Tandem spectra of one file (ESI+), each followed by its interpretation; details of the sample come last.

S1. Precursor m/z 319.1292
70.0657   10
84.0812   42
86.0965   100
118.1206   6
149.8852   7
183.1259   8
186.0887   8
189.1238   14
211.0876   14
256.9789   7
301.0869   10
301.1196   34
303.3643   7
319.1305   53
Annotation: Precursor loses H2O to 301.1196. Ranked ion formulas (unconfirmed): C16H19N2O5+ 0.61. If right, neutral C16H18N2O5, [M+H]+. Under C16H19N2O5+: main product ions: 301.1196 C16H17N2O4+, 86.0965 C5H12N+, 84.0812 C5H10N+, 70.0657 C4H8N+. Eluted at 41 s.

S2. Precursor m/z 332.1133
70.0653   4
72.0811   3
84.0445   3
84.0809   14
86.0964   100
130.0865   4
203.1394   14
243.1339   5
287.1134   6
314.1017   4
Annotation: Low-mass fragments fit 86.0964 C5H12N+, 84.0809 C5H10N+. Often a marker: 86.0964 (leucine or isoleucine immonium); isomers are possible. Eluted at 44 s.

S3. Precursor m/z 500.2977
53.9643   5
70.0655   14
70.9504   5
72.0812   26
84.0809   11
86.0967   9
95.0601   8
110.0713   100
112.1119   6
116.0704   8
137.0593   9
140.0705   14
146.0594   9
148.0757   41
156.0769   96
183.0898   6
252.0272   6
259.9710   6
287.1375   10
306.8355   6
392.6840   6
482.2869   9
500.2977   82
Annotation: Low-mass fragments fit 156.0769 C6H10N3O2+, 140.0705 C7H10NO2+, 116.0704 C5H10NO2+, 112.1119 C7H14N+, 110.0713 C5H8N3+, 95.0601 C5H7N2+, 86.0967 C5H12N+, 84.0809 C5H10N+, 72.0812 C4H10N+, 70.0655 C4H8N+. Often a marker: 110.0713 (histidine immonium); isomers are possible. Eluted at 152 s.

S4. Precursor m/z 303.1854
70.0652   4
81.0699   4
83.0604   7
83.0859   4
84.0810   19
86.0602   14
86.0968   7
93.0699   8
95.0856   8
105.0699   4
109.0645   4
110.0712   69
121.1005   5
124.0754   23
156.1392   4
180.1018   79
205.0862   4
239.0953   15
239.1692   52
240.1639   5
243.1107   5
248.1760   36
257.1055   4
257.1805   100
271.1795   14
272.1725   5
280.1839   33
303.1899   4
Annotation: Precursor loses CH2O2 to 257.1805, CH2O2 + H2O to 239.1692. Low-mass fragments fit 121.1005 C9H13+, 110.0712 C5H8N3+, 95.0856 C7H11+, 93.0699 C7H9+, 86.0968 C5H12N+, 86.0602 C4H8NO+, 84.0810 C5H10N+, 83.0604 C4H7N2+. Often a marker: 110.0712 (histidine immonium), 84.0810 (lysine or pipecolate immonium); isomers are possible. Eluted at 178 s.

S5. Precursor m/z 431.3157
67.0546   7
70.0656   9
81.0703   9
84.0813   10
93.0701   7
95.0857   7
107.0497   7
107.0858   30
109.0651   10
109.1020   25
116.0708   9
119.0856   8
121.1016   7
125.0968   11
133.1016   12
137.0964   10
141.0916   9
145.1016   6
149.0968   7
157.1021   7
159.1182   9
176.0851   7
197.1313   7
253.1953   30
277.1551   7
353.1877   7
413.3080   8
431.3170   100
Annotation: Low-mass fragments fit 149.0968 C10H13O+, 145.1016 C11H13+, 141.0916 C8H13O2+, 137.0964 C9H13O+, 133.1016 C10H13+, 125.0968 C8H13O+, 121.1016 C9H13+, 119.0856 C9H11+, 116.0708 C5H10NO2+, 109.0651 C7H9O+, 107.0858 C8H11+, 107.0497 C7H7O+, 95.0857 C7H11+, 93.0701 C7H9+, 84.0813 C5H10N+, 81.0703 C6H9+, 70.0656 C4H8N+, 67.0546 C5H7+. Often a marker: 84.0813 (lysine or pipecolate immonium), 70.0656 (proline immonium); isomers are possible. Eluted at 210 s.

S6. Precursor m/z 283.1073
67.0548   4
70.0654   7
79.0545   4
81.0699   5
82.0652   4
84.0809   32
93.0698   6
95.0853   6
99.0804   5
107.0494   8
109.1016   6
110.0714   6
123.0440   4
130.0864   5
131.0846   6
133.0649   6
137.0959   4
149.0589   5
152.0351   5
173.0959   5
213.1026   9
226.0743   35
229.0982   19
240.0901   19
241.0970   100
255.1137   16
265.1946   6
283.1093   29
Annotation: Tentative composition C16H15N2O3+. Eluted at 214 s.
Ranked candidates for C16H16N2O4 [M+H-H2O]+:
- COc1cccc2c1[nH]c1c(CCC(=O)O)ncc(OC)c12 (in silico) (16%)
- other (84%)
Peak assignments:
- 70.0654 = C4H8N+
- 79.0545 = C6H7+
- 81.0699 = C6H9+
- 82.0652 = C5H8N+
- 93.0698 = C7H9+ loss of C9H6N2O3
- 107.0494 = C7H7O+ loss of C9H8N2O2
- 123.0440 = C7H7O2+ loss of C9H8N2O
- 131.0846 = C10H11+ loss of C6H4N2O3
- 133.0649 = C9H9O+ loss of C7H6N2O2
- 149.0589 = C9H9O2+ loss of C7H6N2O
- 152.0351 = C7H6NO3+ loss of C9H9N
- 173.0959 = C12H13O+ loss of C4H2N2O2
- 213.1026 = C13H13N2O+ loss of C3H2O2
- 226.0743 = C13H10N2O2+•
- 229.0982 = C13H13N2O2+ loss of C3H2O
- 240.0901 = C14H12N2O2+•
- 241.0970 = C14H13N2O2+ loss of C2H2O
- 255.1137 = C15H15N2O2+ loss of CO
- 283.1093 = precursor

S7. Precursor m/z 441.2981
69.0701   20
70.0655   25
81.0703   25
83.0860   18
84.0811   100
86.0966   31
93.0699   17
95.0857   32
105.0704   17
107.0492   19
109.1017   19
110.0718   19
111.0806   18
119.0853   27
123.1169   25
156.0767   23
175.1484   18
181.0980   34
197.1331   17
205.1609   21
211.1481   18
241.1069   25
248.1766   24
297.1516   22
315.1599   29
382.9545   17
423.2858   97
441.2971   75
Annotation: Low-mass fragments fit 156.0767 C6H10N3O2+, 123.1169 C9H15+, 119.0853 C9H11+, 111.0806 C7H11O+, 109.1017 C8H13+, 107.0492 C7H7O+, 105.0704 C8H9+, 95.0857 C7H11+, 93.0699 C7H9+, 86.0966 C5H12N+, 84.0811 C5H10N+, 83.0860 C6H11+, 81.0703 C6H9+, 70.0655 C4H8N+, 69.0701 C5H9+. Often a marker: 86.0966 (leucine or isoleucine immonium), 84.0811 (lysine or pipecolate immonium), 70.0655 (proline immonium); isomers are possible. Eluted at 215 s.

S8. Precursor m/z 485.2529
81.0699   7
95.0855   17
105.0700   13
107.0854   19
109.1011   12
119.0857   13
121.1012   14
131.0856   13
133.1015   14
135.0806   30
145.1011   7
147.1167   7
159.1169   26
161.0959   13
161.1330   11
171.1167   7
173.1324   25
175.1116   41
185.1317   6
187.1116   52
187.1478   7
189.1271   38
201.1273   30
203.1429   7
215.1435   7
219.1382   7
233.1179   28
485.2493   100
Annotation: Ranked ion formulas (unconfirmed): C28H37O7+ 0.85. Under C28H37O7+: fragments: 233.1179 C14H17O3+, 219.1382 C14H19O2+, 215.1435 C15H19O+, 203.1429 C14H19O+, 201.1273 C14H17O+, 189.1271 C13H17O+, 187.1478 C14H19+, 187.1116 C13H15O+, 185.1317 C14H17+, 175.1116 C12H15O+, 173.1324 C13H17+, 171.1167 C13H15+, 161.1330 C12H17+, 161.0959 C11H13O+, 159.1169 C12H15+, 147.1167 C11H15+, 145.1011 C11H13+, 135.0806 C9H11O+, 133.1015 C10H13+, 131.0856 C10H11+, 121.1012 C9H13+, 119.0857 C9H11+, 109.1011 C8H13+, 107.0854 C8H11+, 105.0700 C8H9+, 95.0855 C7H11+, 81.0699 C6H9+. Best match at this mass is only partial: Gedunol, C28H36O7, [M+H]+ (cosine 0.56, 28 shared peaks). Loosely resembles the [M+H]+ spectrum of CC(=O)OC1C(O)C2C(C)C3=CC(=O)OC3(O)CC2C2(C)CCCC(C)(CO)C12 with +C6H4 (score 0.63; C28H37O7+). Eluted at 248 s.

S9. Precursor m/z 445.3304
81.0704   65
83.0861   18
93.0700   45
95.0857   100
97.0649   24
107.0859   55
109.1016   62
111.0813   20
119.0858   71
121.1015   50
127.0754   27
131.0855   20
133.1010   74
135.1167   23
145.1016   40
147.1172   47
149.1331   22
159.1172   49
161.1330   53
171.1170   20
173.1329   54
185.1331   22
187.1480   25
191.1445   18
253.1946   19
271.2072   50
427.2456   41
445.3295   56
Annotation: Low-mass fragments fit 173.1329 C13H17+, 171.1170 C13H15+, 161.1330 C12H17+, 159.1172 C12H15+, 149.1331 C11H17+, 147.1172 C11H15+, 145.1016 C11H13+, 135.1167 C10H15+, 133.1010 C10H13+, 131.0855 C10H11+, 127.0754 C7H11O2+, 121.1015 C9H13+, 119.0858 C9H11+, 109.1016 C8H13+, 107.0859 C8H11+, 97.0649 C6H9O+, 95.0857 C7H11+, 93.0700 C7H9+, 83.0861 C6H11+, 81.0704 C6H9+. Eluted at 260 s.

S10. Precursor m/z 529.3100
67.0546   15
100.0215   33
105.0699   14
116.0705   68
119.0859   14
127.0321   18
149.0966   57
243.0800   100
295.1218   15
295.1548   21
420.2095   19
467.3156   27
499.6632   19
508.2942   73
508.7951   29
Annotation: Low-mass fragments fit 149.0966 C10H13O+, 119.0859 C9H11+, 116.0705 C5H10NO2+, 105.0699 C8H9+, 67.0546 C5H7+. Eluted at 273 s.

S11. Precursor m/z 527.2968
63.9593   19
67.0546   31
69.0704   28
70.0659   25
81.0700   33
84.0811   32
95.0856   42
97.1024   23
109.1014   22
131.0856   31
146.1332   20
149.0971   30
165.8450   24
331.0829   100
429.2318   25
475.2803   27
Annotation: Low-mass fragments fit 131.0856 C10H11+, 109.1014 C8H13+, 95.0856 C7H11+, 84.0811 C5H10N+, 81.0700 C6H9+, 69.0704 C5H9+, 67.0546 C5H7+. Often a marker: 84.0811 (lysine or pipecolate immonium); isomers are possible. Eluted at 275 s.

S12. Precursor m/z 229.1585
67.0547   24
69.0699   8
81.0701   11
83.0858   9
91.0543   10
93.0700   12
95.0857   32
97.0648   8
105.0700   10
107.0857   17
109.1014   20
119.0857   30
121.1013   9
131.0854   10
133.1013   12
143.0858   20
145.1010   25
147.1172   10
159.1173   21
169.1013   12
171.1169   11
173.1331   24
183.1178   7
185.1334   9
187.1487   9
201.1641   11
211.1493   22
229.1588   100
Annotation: Precursor loses H2O to 211.1493, CO to 201.1641, C2H2O to 187.1487, C2H6O to 183.1178. Low-mass fragments fit 173.1331 C13H17+, 171.1169 C13H15+, 169.1013 C13H13+, 159.1173 C12H15+, 147.1172 C11H15+, 145.1010 C11H13+, 143.0858 C11H11+, 133.1013 C10H13+, 131.0854 C10H11+, 121.1013 C9H13+, 119.0857 C9H11+, 109.1014 C8H13+, 107.0857 C8H11+, 105.0700 C8H9+, 97.0648 C6H9O+, 95.0857 C7H11+, 93.0700 C7H9+, 91.0543 C7H7+, 83.0858 C6H11+, 81.0701 C6H9+, 69.0699 C5H9+, 67.0547 C5H7+. Often a marker: 91.0543 (benzyl or tropylium); isomers are possible. Eluted at 278 s.

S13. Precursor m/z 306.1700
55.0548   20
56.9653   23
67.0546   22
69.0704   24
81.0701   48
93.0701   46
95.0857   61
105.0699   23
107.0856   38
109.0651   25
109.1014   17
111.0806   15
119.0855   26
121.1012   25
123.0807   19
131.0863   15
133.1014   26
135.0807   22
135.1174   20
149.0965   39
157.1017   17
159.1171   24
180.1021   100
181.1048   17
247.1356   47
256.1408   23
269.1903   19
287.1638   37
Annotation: Tentative composition C17H24NO4+. Eluted at 288 s.
Peak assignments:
- 55.0548 = C4H7+
- 67.0546 = C5H7+
- 69.0704 = C5H9+
- 81.0701 = C6H9+
- 93.0701 = C7H9+
- 95.0857 = C7H11+
- 105.0699 = C8H9+
- 107.0856 = C8H11+ loss of C9H13NO4
- 109.0651 = C7H9O+ loss of C10H15NO3
- 109.1014 = C8H13+ loss of C9H11NO4
- 111.0806 = C7H11O+ loss of C10H13NO3
- 119.0855 = C9H11+ loss of C8H13NO4
- 121.1012 = C9H13+ loss of C8H11NO4
- 123.0807 = C8H11O+ loss of C9H13NO3
- 131.0863 = C10H11+ loss of C7H13NO4
- 133.1014 = C10H13+ loss of C7H11NO4
- 135.0807 = C9H11O+ loss of C8H13NO3
- 135.1174 = C10H15+ loss of C7H9NO4
- 149.0965 = C10H13O+ loss of C7H11NO3
- 157.1017 = C12H13+ loss of C5H11NO4
- 159.1171 = C12H15+ loss of C5H9NO4
- 180.1021 = C10H14NO2+ loss of C7H10O2

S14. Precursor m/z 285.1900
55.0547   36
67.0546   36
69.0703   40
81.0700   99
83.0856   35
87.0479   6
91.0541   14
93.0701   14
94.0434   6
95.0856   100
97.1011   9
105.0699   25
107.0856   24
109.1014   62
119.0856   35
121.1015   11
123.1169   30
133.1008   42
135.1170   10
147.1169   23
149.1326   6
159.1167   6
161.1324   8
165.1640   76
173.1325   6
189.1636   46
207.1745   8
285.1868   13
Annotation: Low-mass fragments fit 165.1640 C12H21+, 149.1326 C11H17+, 135.1170 C10H15+, 123.1169 C9H15+, 121.1015 C9H13+, 109.1014 C8H13+, 107.0856 C8H11+, 97.1011 C7H13+, 95.0856 C7H11+, 93.0701 C7H9+, 83.0856 C6H11+, 81.0700 C6H9+, 69.0703 C5H9+, 67.0546 C5H7+, 55.0547 C4H7+. Eluted at 312 s.

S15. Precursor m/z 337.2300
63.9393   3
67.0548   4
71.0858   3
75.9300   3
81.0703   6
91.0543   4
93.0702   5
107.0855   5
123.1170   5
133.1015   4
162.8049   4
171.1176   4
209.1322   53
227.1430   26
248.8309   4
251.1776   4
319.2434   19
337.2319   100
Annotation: Low-mass fragments fit 133.1015 C10H13+, 123.1170 C9H15+, 107.0855 C8H11+, 93.0702 C7H9+, 91.0543 C7H7+, 81.0703 C6H9+, 71.0858 C5H11+, 67.0548 C5H7+. Eluted at 355 s.

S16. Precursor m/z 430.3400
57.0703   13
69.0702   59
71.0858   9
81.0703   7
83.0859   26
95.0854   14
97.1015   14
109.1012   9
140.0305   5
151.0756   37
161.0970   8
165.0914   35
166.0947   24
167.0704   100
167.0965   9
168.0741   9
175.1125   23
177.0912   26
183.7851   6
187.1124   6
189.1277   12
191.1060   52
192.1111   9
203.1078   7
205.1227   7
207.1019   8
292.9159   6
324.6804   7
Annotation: Low-mass fragments fit 165.0914 C10H13O2+, 109.1012 C8H13+, 97.1015 C7H13+, 95.0854 C7H11+, 83.0859 C6H11+, 81.0703 C6H9+, 71.0858 C5H11+, 69.0702 C5H9+, 57.0703 C4H9+. Eluted at 494 s.

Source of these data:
Organism or sample type: Mus musculus
Acquired on: Q Exactive
Study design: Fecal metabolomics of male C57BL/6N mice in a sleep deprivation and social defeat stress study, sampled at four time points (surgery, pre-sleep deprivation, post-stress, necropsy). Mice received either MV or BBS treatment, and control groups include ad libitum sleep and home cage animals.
Sample metadata: material: stool; time: pre sleep deprivation; method: C18 reverse phase, positive mode, Q Exactive; strain: C57BL/6N; treatment: MV; sleep: sleep deprivation; extract: methanol-water (1:1); latitude and longitude as deposited: 42.06 N, 87.67 W
Project: ONR Primary - Stool
Tags: sleep, GNPS, ONR, Stool, Metabolomics
Accession: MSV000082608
